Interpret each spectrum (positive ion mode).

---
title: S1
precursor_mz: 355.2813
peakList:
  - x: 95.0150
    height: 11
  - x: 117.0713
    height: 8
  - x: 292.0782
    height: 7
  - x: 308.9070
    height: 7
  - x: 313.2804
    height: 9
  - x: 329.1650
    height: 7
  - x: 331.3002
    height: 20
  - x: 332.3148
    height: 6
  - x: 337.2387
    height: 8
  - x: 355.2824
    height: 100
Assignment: Ion formula probably C21H39O4+. A better scan would help confirm this. Elutes at 567 s.

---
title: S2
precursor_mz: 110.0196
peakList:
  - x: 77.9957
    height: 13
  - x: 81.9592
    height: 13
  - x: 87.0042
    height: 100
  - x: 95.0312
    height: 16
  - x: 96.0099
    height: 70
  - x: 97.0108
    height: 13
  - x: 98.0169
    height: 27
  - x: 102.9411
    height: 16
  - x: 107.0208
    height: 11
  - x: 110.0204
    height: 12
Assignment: Likely magnesium adduct ion: MgC2H7O2Na+. A better scan would help confirm this. Elutes at 369 s.

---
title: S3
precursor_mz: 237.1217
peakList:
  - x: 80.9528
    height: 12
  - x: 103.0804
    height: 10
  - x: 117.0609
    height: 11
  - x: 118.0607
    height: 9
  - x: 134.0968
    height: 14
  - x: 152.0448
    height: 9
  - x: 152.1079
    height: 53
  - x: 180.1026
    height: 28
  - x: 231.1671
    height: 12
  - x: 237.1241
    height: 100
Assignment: Ranked ion formulas (unconfirmed): C12H17N2O3+ 0.62. If right, neutral C12H16N2O3, [M+H]+. Assuming C12H17N2O3+: peaks explained: 180.1026 C10H14NO2+, 152.1079 C9H14NO+, 134.0968 C9H12N+. Elutes at 333 s.

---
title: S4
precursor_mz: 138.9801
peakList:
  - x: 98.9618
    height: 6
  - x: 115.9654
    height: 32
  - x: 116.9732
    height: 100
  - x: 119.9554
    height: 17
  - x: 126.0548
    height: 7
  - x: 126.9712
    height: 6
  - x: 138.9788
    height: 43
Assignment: Reads as inorganic or metal-containing ion. Elutes at 797 s.

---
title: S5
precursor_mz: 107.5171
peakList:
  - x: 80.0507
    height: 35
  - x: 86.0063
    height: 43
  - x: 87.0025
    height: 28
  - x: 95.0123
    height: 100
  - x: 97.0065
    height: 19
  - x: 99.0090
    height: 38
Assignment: No annotation. Elutes at 820 s.

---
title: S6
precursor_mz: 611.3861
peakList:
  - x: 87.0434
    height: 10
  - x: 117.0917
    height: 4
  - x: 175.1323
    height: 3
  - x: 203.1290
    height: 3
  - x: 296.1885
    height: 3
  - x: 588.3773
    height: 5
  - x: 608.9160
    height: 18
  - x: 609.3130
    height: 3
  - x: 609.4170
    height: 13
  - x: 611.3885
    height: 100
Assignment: Unassigned. Elutes at 683 s.

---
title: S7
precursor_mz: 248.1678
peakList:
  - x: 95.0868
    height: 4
    annotation: "C7H11+"
  - x: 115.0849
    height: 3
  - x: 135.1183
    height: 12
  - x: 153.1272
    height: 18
    annotation: "C10H17O+ (loss of C2H9NOS)"
  - x: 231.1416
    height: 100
    annotation: "C12H23O2S+ (loss of NH3)"
  - x: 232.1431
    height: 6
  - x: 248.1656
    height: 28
    annotation: "C12H26NO2S+ precursor"
Assignment: Ion formula probably C12H26NO2S+. This ion alone may not settle the call. Elutes at 325 s.

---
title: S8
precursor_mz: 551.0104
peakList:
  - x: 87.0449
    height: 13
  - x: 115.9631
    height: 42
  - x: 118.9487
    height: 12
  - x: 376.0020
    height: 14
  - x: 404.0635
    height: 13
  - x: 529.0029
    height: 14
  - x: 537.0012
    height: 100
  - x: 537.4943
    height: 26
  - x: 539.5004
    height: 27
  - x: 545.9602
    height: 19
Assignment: Not annotated. Elutes at 664 s.

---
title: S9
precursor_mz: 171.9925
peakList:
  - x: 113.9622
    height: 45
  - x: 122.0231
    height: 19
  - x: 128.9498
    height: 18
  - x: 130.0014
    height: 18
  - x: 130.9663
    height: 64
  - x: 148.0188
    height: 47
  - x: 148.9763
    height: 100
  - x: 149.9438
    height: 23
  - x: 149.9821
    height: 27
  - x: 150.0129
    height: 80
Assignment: Likely iron adduct ion: FeC4H8N2O2+. A better scan would help confirm this. Elutes at 837 s.

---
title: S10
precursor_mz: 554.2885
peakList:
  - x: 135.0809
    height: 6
    annotation: "C9H11O+"
  - x: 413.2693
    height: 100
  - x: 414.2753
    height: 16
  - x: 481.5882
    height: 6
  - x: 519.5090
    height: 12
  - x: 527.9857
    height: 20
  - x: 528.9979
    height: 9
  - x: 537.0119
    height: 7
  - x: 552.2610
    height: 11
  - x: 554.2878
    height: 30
    annotation: "C26H46NNaO8P+ precursor"
Assignment: Ion formula probably C26H46NNaO8P+. Elutes at 491 s.

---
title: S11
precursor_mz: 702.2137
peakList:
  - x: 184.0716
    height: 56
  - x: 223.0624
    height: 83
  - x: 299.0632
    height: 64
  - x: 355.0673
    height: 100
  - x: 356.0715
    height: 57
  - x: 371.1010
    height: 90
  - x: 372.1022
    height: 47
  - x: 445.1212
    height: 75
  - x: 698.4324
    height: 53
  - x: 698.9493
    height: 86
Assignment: Reads as siloxane background ion. A better scan would help confirm this. Elutes at 733 s.

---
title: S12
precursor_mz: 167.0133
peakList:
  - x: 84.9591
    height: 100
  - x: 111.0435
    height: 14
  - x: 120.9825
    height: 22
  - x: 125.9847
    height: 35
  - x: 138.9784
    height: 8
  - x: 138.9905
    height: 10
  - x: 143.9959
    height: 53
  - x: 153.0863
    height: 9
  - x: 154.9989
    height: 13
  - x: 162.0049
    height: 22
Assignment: Reads as inorganic or metal-containing ion. Elutes at 430 s.

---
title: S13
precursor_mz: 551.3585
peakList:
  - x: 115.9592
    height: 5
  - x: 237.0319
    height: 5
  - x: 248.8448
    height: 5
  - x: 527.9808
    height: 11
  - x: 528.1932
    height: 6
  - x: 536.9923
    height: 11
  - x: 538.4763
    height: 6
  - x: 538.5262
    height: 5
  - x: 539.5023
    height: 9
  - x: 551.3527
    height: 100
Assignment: Ion formula probably C29H52NaO8+. This ion alone may not settle the call. Elutes at 541 s.

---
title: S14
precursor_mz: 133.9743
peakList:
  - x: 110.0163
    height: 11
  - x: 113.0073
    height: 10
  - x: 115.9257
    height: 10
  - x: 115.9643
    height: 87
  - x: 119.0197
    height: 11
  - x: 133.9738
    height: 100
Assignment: Reads as inorganic or metal-containing ion. A better scan would help confirm this. Elutes at 657 s.

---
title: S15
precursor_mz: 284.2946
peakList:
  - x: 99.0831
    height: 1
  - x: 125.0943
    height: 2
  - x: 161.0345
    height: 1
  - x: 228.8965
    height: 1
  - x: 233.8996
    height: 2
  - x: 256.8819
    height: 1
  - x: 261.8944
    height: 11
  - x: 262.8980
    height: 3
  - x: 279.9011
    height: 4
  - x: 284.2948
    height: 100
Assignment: Ion formula probably C18H38NO+. Elutes at 649 s.

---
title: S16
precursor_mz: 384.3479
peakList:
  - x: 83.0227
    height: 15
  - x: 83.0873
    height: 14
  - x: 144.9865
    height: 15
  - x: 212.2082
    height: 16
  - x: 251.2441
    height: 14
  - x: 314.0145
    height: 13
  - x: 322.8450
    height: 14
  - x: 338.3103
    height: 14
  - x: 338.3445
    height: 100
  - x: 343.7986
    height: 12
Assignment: The ion is C23H46NO3+. Some main peaks are unassigned, so the spectrum may be mixed. Elutes at 651 s.

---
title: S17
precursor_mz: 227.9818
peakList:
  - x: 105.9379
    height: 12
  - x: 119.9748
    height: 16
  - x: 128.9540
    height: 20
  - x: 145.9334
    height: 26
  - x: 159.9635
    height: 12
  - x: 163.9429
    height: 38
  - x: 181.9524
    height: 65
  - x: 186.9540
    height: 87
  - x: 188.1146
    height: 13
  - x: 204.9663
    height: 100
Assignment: Reads as inorganic or metal-containing ion. Elutes at 873 s.

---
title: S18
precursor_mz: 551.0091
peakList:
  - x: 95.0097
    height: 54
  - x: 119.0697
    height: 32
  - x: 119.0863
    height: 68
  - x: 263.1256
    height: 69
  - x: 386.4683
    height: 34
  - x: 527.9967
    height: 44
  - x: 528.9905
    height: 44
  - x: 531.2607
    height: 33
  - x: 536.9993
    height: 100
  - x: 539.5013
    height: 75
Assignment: Not annotated. Elutes at 623 s.

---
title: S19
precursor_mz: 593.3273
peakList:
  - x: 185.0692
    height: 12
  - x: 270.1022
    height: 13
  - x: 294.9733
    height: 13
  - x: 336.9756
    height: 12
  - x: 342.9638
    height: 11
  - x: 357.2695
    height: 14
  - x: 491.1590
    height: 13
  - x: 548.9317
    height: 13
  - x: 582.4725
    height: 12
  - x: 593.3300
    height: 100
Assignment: The ion is C30H50NaO10+. This ion alone may not settle the call. Elutes at 338 s.

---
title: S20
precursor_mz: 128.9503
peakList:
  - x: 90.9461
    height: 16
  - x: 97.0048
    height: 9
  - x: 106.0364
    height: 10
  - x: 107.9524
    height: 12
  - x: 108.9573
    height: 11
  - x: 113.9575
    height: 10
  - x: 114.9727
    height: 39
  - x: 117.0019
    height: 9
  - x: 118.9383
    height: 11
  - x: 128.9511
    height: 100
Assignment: Ion formula probably C2H3Cl2O2+. Elutes at 833 s.

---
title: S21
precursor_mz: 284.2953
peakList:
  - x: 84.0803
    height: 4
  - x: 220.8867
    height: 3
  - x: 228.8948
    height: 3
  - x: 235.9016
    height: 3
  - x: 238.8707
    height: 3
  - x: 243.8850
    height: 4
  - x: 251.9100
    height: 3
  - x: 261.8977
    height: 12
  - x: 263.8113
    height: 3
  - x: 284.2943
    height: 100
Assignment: Ion formula probably C18H38NO+. Elutes at 706 s.

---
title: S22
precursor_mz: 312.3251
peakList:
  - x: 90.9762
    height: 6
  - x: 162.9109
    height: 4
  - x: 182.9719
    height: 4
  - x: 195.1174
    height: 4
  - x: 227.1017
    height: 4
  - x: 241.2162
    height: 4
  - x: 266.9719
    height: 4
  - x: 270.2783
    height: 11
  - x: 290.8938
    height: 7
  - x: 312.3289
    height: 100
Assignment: Ion formula probably C20H42NO+. A better scan would help confirm this. Elutes at 678 s.

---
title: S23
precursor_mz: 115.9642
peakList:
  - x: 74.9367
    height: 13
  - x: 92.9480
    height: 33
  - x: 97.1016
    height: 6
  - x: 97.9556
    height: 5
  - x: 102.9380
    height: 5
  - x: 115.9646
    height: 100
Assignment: Reads as inorganic or metal-containing ion. A better scan would help confirm this. Elutes at 694 s.

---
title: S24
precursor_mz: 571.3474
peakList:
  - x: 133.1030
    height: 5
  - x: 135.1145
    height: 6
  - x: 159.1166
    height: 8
    annotation: "C12H15+"
  - x: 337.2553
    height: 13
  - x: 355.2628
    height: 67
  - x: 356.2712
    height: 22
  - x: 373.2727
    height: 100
    annotation: "C24H37O3+"
  - x: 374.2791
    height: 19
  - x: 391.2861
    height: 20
    annotation: "C24H39O4+"
  - x: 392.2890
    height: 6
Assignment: Tentatively CC(CCC(=O)O)C1CCC2C3C(O)CC4CC(OC5OC(CO)C(O)C(O)C5O)CCC4(C)C3CC(O)C12C or a related isomer (C30H50O10, [M+H]+). Elutes at 335 s.
Possible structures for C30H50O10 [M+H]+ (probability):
  0.42 CC(CCC(=O)O)C1CCC2C3C(O)CC4CC(OC5OC(CO)C(O)C(O)C5O)CCC4(C)C3CC(O)C12C
  0.05 CC(CCC(=O)O)C1CCC2C3C(O)C(O)C4CC(OC5OC(CO)C(O)C(O)C5O)CCC4(C)C3CCC12C
  0.03 CC(CCC(=O)O)C1CCC2C3C(O)CC4CC(O)CCC4(C)C3CC(OC3OC(CO)C(O)C(O)C3O)C12C (in silico)
  0.50 not listed

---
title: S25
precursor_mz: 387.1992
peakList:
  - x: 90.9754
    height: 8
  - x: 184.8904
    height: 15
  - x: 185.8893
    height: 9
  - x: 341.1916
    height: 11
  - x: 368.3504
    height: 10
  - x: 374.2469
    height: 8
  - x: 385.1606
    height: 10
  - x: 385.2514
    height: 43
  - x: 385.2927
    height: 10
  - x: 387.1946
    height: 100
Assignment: Losses from the precursor: CH2O2 to 341.1916. Elutes at 757 s.

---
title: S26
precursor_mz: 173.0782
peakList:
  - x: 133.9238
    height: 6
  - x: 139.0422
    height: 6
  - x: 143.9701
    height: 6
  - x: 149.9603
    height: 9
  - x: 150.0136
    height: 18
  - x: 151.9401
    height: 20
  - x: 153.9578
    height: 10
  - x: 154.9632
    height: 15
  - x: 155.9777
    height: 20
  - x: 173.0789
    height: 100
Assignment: Ion formula probably C6H14NaO4+. The call may need more than this one scan. Elutes at 571 s.

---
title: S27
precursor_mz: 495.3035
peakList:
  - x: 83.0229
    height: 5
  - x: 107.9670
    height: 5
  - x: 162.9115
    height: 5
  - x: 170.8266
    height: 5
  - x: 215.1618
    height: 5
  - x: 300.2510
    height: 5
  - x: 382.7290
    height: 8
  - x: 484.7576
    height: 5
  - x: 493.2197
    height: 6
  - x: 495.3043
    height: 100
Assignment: Ion formula probably C29H45NaO3P+. This ion alone may not settle the call. Elutes at 711 s.

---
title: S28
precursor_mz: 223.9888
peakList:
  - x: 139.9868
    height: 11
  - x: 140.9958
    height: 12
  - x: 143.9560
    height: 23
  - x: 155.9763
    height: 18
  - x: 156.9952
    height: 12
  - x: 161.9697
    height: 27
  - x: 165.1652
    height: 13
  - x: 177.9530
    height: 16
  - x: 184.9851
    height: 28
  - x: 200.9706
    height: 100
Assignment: Reads as inorganic or metal-containing ion. A better scan would help confirm this. Elutes at 790 s.

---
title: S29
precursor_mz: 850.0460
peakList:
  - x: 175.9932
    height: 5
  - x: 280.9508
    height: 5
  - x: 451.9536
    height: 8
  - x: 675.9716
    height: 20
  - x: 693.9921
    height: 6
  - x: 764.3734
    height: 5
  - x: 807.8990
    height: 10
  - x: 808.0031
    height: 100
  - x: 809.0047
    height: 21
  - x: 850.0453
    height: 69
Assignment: Losses from the precursor: C3H6 to 808.0031. Elutes at 721 s.

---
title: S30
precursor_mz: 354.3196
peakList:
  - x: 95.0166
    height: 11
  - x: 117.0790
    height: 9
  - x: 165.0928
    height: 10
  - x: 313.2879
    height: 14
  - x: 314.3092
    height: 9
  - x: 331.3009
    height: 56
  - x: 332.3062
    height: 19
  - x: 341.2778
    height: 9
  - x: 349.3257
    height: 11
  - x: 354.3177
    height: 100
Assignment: Unassigned. Elutes at 677 s.

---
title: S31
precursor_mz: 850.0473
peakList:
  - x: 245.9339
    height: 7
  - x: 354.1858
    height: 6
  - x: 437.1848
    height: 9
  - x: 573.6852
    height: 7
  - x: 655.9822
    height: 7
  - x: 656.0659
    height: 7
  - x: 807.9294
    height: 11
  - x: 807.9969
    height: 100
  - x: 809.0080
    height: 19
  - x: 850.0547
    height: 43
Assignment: Losses from the precursor: C3H6 to 807.9969. Elutes at 457 s.

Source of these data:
Organism or sample type: Mus musculus
MS platform: Bruker impact HD (Q-TOF)
Study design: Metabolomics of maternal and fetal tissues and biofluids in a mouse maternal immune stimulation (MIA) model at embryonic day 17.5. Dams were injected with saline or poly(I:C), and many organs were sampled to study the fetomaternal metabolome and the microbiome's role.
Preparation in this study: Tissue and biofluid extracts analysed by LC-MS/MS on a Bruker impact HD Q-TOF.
Material: urine
Time: embryonic day 17.5
Treatment: poly(I:C) (maternal immune stimulation)
Study: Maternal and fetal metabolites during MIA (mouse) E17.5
